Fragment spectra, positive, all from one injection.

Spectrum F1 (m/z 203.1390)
86.096	100	C5H12N+ (C4H7NO3 lost)
203.141	12	C9H19N2O3+ precursor
123.081	6
175.112	5
157.101	5
72.081	5	C4H10N+ (C5H9NO3 lost)
175.075	4
101.042	4
131.007	4
131.086	3
185.060	3
81.070	3
95.086	3
167.089	3
Result: C9H19N2O3+; most likely C9H18N2O3 as [M+H]+. No structure assigned. Estimated probability 0.84. Elutes at 135 s.
Chance of each structure for C9H18N2O3 [M+H]+: Leu-ala, CC(C)CC(N)C(=O)NC(C)C(=O)O: 21%; H-ile-ala-oh, CCC(C)C(N)C(=O)NC(C)C(=O)O: 5%; 2-(3-aminopropanoylamino)-3-methylpentanoic acid, CCC(C)C(NC(=O)CCN)C(=O)O: 4%; something else: 70%

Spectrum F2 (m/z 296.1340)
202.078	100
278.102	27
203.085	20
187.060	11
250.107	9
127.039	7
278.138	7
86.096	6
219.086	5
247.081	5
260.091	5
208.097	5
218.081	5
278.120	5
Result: Ion formula probably C11H22NO8+. This spectrum alone may not be enough to confirm it. Elutes at 137 s.

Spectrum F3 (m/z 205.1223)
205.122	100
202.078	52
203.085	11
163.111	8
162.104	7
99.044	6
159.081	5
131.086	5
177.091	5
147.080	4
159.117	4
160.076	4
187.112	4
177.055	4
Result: Ion formula C13H17O2+; adduct and structure open. Elutes at 138 s.

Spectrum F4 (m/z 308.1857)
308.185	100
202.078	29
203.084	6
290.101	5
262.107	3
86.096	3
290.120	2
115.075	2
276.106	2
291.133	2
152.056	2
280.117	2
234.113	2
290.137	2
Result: Ion formula probably C17H26NO4+. Elutes at 143 s.

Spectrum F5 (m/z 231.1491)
86.096	100	C5H12N+ (C9H7NO lost)
231.150	22	C14H19N2O+ precursor
202.078	18
72.081	8	C4H10N+ (C10H9NO lost)
203.084	4
118.086	4
185.165	3
Result: C14H19N2O+; most likely C14H18N2O as [M+H]+. No structure assigned. Estimated probability 0.87. Elutes at 143 s.

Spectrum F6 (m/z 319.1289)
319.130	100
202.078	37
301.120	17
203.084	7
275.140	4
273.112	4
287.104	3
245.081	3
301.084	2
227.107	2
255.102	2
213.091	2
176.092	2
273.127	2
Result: Ion formula probably C16H19N2O5+. This ion alone may not settle the call. Elutes at 151 s.

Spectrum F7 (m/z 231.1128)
72.081	100	C4H10N+ (C9H5NO2 lost)
231.113	71	C13H15N2O2+ precursor
202.078	39
203.084	9
132.102	7
86.096	7
185.097	5
199.153	4
203.107	3
203.070	3
216.090	2
203.118	2
157.101	2
189.092	2
Result: C13H15N2O2+; most likely C13H14N2O2 as [M+H]+. No structure assigned. Estimated probability 0.80. Elutes at 161 s.

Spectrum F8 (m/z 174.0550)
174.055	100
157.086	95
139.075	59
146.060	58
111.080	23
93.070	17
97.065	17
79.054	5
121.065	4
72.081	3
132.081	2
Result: Ion formula C10H8NO2+; adduct and structure open. Much of the strong signal is not assigned to this ion. Elutes at 162 s.

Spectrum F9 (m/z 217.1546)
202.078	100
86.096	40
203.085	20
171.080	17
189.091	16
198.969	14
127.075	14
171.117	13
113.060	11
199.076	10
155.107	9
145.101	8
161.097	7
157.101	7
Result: Ion formula probably C10H21N2O3+. This ion alone may not settle the call. Elutes at 166 s.

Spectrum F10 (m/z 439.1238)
202.078	100
439.126	49	C20H23O11+ precursor
421.119	28
421.158	25
203.085	24
407.146	14
393.122	14
375.110	12
403.143	11
375.147	10
357.134	9
403.104	9
357.097	9	C19H17O7+ (CH6O4 lost)
301.107	8	C17H17O5+ (C3H6O6 lost)
Result: Ion formula probably C20H23O11+. Estimated probability 0.70. Elutes at 195 s.

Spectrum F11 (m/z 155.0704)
155.070	100	C8H11O3+ precursor
113.964	42
131.974	35
137.060	31	C8H9O2+ (H2O lost)
109.065	27	C7H9O+ (CH2O2 lost)
95.049	25	C6H7O+ (C2H4O2 lost)
127.075	14	C7H11O2+ (CO lost)
81.070	14	C6H9+ (C2H2O3 lost)
113.060	11	C6H9O2+ (C2H2O lost)
95.086	9
85.065	7	C5H9O+ (C3H2O2 lost)
72.937	7
109.101	6
137.096	6
Result: Ion formula C8H11O3+; adduct and structure open. Estimated probability 0.99. Elutes at 197 s.

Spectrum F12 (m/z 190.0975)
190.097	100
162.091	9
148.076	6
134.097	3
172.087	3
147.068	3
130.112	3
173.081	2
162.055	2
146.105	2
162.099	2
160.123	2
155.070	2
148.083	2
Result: C10H12N3O+; most likely C10H11N3O as [M+H]+. No structure assigned. Elutes at 199 s.

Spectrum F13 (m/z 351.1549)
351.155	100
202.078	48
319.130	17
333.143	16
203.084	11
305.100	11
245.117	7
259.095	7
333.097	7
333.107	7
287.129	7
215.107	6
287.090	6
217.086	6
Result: Ion formula C17H23N2O6+; adduct and structure open. Elutes at 207 s.

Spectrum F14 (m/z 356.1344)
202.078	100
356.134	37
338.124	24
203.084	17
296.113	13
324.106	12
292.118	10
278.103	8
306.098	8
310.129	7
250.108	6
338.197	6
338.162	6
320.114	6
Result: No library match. Candidate ion formulas, none certain: C16H22NO8+, score 0.91. Top candidate: [M+H]+ of C16H21NO8. Assuming C16H22NO8+: fragment formulas: 338.124 C16H20NO7+, 320.114 C16H18NO6+, 310.129 C15H20NO6+, 306.098 C15H16NO6+, 296.113 C14H18NO6+, 292.118 C15H18NO5+, 278.103 C14H16NO5+, 250.108 C13H16NO4+. Precursor loses H2O to 338.124, C2H4O2 to 296.113, CH2O2 + H2O to 292.118. Elutes at 208 s.

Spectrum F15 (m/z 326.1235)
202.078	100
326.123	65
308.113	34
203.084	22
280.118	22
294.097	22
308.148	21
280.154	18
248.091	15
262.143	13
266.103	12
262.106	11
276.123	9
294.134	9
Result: Ion formula probably C15H20NO7+. Elutes at 216 s.

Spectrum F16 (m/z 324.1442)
324.145	100	C16H22NO6+ precursor
124.112	49	C8H14N+
202.078	42
306.134	28	C16H20NO5+ (H2O lost)
180.102	25	C10H14NO2+ (C6H8O4 lost)
306.098	21
292.117	16
120.081	15	C8H10N+
184.133	12	C10H18NO2+ (C6H4O4 lost)
278.102	12	C14H16NO5+ (C2H6O lost)
264.122	9
203.083	8
278.139	7	C15H20NO4+ (CH2O2 lost)
292.083	7
Result: C16H22NO6+; most likely C16H21NO6 as [M+H]+. No structure assigned. Estimated probability 0.84. Elutes at 219 s.

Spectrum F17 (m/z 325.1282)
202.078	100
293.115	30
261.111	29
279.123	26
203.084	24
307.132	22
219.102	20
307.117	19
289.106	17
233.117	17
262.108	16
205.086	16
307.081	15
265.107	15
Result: C16H21O7+; most likely C16H20O7 as [M+H]+. No structure assigned. Elutes at 223 s.

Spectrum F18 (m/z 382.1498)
202.078	100
382.150	74	C18H24NO8+ precursor
364.140	33
203.085	21
364.176	14
350.124	13	C17H20NO7+ (CH4O lost)
364.105	13
336.144	10	C17H22NO6+ (CH2O2 lost)
336.110	9
304.120	9
346.131	9
322.129	8	C16H20NO6+ (C2H4O2 lost)
332.113	7	C17H18NO6+ (CH6O2 lost)
318.136	7
Result: Ion formula probably C18H24NO8+. Estimated probability 0.62. Elutes at 228 s.

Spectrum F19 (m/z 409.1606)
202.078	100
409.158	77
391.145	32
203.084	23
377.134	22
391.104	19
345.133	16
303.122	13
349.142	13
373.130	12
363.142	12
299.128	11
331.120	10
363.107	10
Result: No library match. No confident formula. Precursor loses CH4O to 377.134. Elutes at 229 s.

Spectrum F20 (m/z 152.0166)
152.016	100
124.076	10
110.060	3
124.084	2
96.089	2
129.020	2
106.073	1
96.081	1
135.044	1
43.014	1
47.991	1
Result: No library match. No confident formula. Elutes at 230 s.

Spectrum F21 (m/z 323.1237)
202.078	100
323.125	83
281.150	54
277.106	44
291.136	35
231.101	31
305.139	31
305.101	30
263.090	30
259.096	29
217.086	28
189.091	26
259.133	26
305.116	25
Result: Ion formula probably C15H19N2O6+. This spectrum alone may not be enough to confirm it. Elutes at 238 s.

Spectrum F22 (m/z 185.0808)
153.055	100	C8H9O3+ (CH4O lost)
185.081	87	C9H13O4+ precursor
157.101	64
125.060	58	C7H9O2+ (C2H4O2 lost)
167.070	35	C9H11O3+ (H2O lost)
135.044	34	C8H7O2+ (CH6O2 lost)
139.075	33	C8H11O2+ (CH2O2 lost)
111.044	32	C6H7O2+ (C3H6O2 lost)
153.091	29
97.065	29	C6H9O+ (C3H4O3 lost)
111.081	26	C7H11O+ (C2H2O3 lost)
125.096	25
129.070	24
107.049	24	C7H7O+ (C2H6O3 lost)
Result: C9H13O4+; most likely C9H12O4 as [M+H]+. No structure assigned. Estimated probability 0.74. Elutes at 238 s.
Chance of each structure for C9H12O4 [M+H]+: COc1cc(=O)oc(C)c1CCO: 4%; methyl 2-acetyl-5-oxocyclopentane-1-carboxylate, COC(=O)C1C(=O)CCC1C(C)=O: 4%; nigrosporione A, COC1=CC(=O)C2(C)COC(O)C12: 3%; something else: 89%

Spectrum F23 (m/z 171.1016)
111.080	100	C7H11O+ (C2H4O2 lost)
125.096	96	C8H13O+ (CH2O2 lost)
153.091	82	C9H13O2+ (H2O lost)
171.101	39	C9H15O3+ precursor
107.086	38	C8H11+ (CH2O2 + H2O lost)
83.086	31	C6H11+ (C3H4O3 lost)
89.071	28
93.070	24	C7H9+ (C2H6O3 lost)
69.070	19	C5H9+ (C4H6O3 lost)
143.085	15
43.018	15	C2H3O+ (C7H12O2 lost)
97.065	14	C6H9O+ (C3H6O2 lost)
57.034	13	C3H5O+ (C6H10O2 lost)
135.081	12	C9H11O+ (2 H2O lost)
Result: C9H15O3+; most likely C9H14O3 as [M+H]+. No structure assigned. Estimated probability 0.89. Elutes at 239 s.

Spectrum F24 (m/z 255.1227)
202.078	100
195.102	44	C11H15O3+ (C2H4O2 lost)
255.122	42	C13H19O5+ precursor
191.107	29	C12H15O2+ (CH2O2 + H2O lost)
237.112	28	C13H17O4+ (H2O lost)
219.102	20	C13H15O3+ (2 H2O lost)
209.117	20	C12H17O3+ (CH2O2 lost)
177.091	20	C11H13O2+ (C2H6O3 lost)
227.107	19
181.086	18	C10H13O3+ (C3H6O2 lost)
203.083	16
123.080	14
149.096	14	C10H13O+ (C3H6O4 lost)
167.107	14	C10H15O2+ (C3H4O3 lost)
Result: C13H19O5+; most likely C13H18O5 as [M+H]+. No structure assigned. Estimated probability 0.84. Elutes at 252 s.

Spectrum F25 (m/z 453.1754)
202.078	100
453.177	71	C22H29O10+ precursor
435.166	19	C22H27O9+ (H2O lost)
203.083	18
435.137	16
421.161	15
417.156	12
375.143	12
389.161	11
421.115	11
257.117	9	C16H17O3+ (C6H12O7 lost)
357.133	9	C20H21O6+ (C2H8O4 lost)
389.125	9
269.117	9	C17H17O3+ (C5H12O7 lost)
Result: C22H29O10+; most likely C22H28O10 as [M+H]+. No structure assigned. Estimated probability 0.83. Elutes at 269 s.

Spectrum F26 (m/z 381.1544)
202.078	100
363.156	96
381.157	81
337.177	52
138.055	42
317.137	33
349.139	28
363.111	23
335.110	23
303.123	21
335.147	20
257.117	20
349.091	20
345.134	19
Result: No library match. No confident formula. Precursor loses 2 H2O to 345.134, CH2O2 + H2O to 317.137. Low-mass fragments fit 138.055 C7H8NO2+. Elutes at 273 s.

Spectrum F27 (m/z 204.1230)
169.086	100	C9H13O3+ (H2O + NH3 lost)
202.078	67
141.091	27	C8H13O2+ (CH5NO2 lost)
187.096	26	C9H15O4+ (NH3 lost)
109.065	11	C7H9O+ (C2H9NO3 lost)
137.059	10	C8H9O2+ (CH9NO2 lost)
176.107	8
155.070	8	C8H11O3+ (CH7NO lost)
176.070	6
127.076	5	C7H11O2+ (C2H7NO2 lost)
158.105	5
138.055	5
162.092	5
81.070	4	C6H9+ (C3H9NO4 lost)
Result: C9H18NO4+; most likely C9H14O4 as [M+NH4]+. No structure assigned. Estimated probability 0.90. Elutes at 281 s.

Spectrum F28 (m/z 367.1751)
202.078	100
349.129	46
367.179	37	C19H27O7+ precursor
321.132	29
261.112	29	C15H17O4+ (C4H10O3 lost)
349.165	29	C19H25O6+ (H2O lost)
289.106	27
331.154	26	C19H23O5+ (2 H2O lost)
303.122	24	C17H19O5+ (C2H8O2 lost)
335.109	24
243.102	23
201.091	20	C13H13O2+ (C6H14O5 lost)
307.115	19
203.084	19
Result: C19H27O7+; most likely C19H26O7 as [M+H]+. No structure assigned. Estimated probability 0.85. Elutes at 303 s.

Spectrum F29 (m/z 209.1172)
209.117	100	C12H17O3+ precursor
202.078	38
191.107	29	C12H15O2+ (H2O lost)
149.096	28	C10H13O+ (C2H4O2 lost)
163.112	22	C11H15O+ (CH2O2 lost)
149.060	19	C9H9O2+ (C3H8O lost)
121.065	15	C8H9O+ (C4H8O2 lost)
135.080	14	C9H11O+ (C3H6O2 lost)
121.101	11	C9H13+ (C3H4O3 lost)
145.101	11	C11H13+ (CH2O2 + H2O lost)
107.086	10	C8H11+ (C4H6O3 lost)
177.055	9
163.075	9	C10H11O2+ (C2H6O lost)
167.107	8	C10H15O2+ (C2H2O lost)
Result: Ion formula C12H17O3+; adduct and structure open. Estimated probability 0.99. Elutes at 306 s.

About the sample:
Listed for the study as a whole: Synechococcus, environmental samples
Acquired on: Orbitrap Exploris 480
Study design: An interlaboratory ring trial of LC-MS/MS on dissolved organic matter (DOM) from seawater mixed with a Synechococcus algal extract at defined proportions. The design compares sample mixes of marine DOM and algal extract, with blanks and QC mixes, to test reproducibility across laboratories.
Preparation in this study: Seawater DOM extracted by PPL SPE, mixed with Synechococcus methanol extract, redissolved in 50% methanol. Hypersil Gold C18 column, water/acetonitrile with 0.1% formic acid gradient, Orbitrap Exploris 480, HESI positive mode, MS2 DDA.
Method: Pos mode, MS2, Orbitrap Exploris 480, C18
Material: marine DOM extract only
Project: DOM Interlab Ring Trial LCMS - Lab 26
